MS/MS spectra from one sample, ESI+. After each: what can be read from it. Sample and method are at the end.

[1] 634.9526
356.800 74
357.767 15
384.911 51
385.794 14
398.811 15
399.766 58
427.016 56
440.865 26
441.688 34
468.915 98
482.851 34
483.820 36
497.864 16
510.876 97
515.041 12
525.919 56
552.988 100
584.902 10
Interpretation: Reads as inorganic or metal-containing ion. Eluted at 24.3 min.

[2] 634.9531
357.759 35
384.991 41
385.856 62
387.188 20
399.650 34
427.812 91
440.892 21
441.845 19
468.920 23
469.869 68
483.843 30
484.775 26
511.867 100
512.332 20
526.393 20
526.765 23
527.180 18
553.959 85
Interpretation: Reads as inorganic or metal-containing ion. Eluted at 24.3 min.

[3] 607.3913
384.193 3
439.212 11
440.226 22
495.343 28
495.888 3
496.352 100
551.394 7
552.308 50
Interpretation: Ion formula probably C38H56O4P+. A better scan would help confirm this. Eluted at 24.3 min.

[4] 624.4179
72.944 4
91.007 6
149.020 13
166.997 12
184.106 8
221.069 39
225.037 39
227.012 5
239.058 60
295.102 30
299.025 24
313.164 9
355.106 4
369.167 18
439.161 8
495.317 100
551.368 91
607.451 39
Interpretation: Ion formula probably C38H59NO4P+. Another ion of the same compound would help confirm this. Eluted at 24.3 min.

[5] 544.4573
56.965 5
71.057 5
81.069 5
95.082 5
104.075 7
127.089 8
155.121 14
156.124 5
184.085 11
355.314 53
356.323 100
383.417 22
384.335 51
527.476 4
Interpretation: The ion is C31H62NO6+. A better scan would help confirm this. Some main peaks are unassigned, so the spectrum may be mixed. Eluted at 24.3 min.

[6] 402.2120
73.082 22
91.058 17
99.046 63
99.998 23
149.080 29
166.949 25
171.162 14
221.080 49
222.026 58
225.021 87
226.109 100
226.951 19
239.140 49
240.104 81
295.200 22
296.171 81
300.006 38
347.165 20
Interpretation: Reads as siloxane background ion. A better scan would help confirm this. Eluted at 24.3 min.

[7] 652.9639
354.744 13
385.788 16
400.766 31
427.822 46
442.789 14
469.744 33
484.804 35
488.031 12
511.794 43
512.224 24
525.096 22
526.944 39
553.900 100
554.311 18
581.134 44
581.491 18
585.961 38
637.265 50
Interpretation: Reads as inorganic or metal-containing ion. Eluted at 24.3 min.

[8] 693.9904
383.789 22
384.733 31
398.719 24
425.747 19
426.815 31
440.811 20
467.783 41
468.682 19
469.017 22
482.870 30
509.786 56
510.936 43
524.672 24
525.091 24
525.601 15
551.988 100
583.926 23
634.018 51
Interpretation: Reads as inorganic or metal-containing ion. Eluted at 24.3 min.

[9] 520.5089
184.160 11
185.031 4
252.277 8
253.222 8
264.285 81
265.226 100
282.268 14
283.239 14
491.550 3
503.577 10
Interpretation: The ion is C34H66NO2+. A better scan would help confirm this. Some main peaks are unassigned, so the spectrum may be mixed. Eluted at 24.3 min.

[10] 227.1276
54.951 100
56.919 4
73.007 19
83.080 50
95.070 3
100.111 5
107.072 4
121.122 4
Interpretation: The ion is C12H19O4+. A better scan would help confirm this. Some main peaks are unassigned, so the spectrum may be mixed. Eluted at 24.3 min.

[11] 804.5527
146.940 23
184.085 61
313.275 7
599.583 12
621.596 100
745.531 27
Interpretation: Ion formula probably C46H79NO8P+. Class: Glycerophospholipids. A better scan would help confirm this. Eluted at 24.3 min.
Annotated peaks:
- 621.596 C44H77O+

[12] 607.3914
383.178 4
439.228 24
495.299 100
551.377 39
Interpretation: Ion C38H56O4P+, likely [M+H]+ of C38H55O4P; structure open. A better scan would help confirm this. Eluted at 24.3 min.
Annotated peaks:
- 495.299 C31H44O3P+
Chance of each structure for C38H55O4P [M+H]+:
- CC(C)(C)c1ccc(OP(=O)(Oc2ccc(C(C)(C)C)cc2C(C)(C)C)Oc2ccc(C(C)(C)C)cc2C(C)(C)C)cc1 (in silico) (0.13)
- (2-tert-butylphenyl) bis(2,4-ditert-butylphenyl) phosphate, CC(C)(C)c1ccc(OP(=O)(Oc2ccccc2C(C)(C)C)Oc2ccc(C(C)(C)C)cc2C(C)(C)C)c(C(C)(C)C)c1 (0.03)
- none of these (0.84)

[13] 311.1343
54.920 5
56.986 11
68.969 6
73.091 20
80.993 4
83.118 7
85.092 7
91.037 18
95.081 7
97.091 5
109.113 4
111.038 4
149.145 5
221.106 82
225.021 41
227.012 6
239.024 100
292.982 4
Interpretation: Reads as siloxane background ion. A better scan would help confirm this. Eluted at 24.3 min.

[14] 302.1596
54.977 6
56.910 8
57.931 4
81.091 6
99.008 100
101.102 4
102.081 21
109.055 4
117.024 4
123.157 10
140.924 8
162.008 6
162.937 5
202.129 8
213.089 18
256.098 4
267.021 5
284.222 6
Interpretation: Ion formula probably C14H24NO6+. Eluted at 24.3 min.
Annotated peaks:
- 99.008 C4H3O3+

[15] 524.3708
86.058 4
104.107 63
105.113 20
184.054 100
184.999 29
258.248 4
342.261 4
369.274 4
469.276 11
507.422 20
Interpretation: The ion is C26H55NO7P+. Some main peaks are unassigned, so the spectrum may be mixed. Eluted at 24.3 min.

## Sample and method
Species: Homo sapiens
Instrument: Orbitrap Eclipse
Study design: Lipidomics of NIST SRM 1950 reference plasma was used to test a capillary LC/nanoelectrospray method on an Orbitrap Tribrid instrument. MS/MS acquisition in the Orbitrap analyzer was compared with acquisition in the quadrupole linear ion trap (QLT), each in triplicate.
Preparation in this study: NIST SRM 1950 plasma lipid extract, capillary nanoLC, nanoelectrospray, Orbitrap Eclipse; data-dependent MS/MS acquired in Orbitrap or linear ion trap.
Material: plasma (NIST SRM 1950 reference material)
Method: MS/MS in quadrupole linear ion trap
Project: Maximizing MS/MS Acquisition for Lipidomics Using Capillary Separation and Orbitrap Tribrid Mass Spectrometer
Tags: lipidomics, nanoLC, tribrid instrument
